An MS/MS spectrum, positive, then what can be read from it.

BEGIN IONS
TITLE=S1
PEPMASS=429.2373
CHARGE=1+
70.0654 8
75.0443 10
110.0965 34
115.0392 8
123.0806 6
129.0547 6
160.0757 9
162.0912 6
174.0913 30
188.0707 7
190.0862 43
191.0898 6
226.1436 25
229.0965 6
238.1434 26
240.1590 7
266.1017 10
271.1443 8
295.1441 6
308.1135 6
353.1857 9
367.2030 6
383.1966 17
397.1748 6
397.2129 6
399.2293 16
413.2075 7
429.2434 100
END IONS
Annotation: Ranked ion formulas (unconfirmed): C24H33N2O5+ 0.18. Losses from the precursor: CH4O to 397.2129, C2H6O to 383.1966. Small ions: 115.0392 C5H7O3+, 110.0965 C7H12N+, 75.0443 C3H7O2+, 70.0654 C4H8N+. RT = 1136 s

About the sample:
Source: Mitragyna speciosa
MS platform: Q Exactive Plus
Method: positive mode, Q Exactive Plus
Strain: red vein
Material: leaf
Study: Mitragyna speciosa alkaloid fraction from MeOH crude extract
Keywords: Natural Product
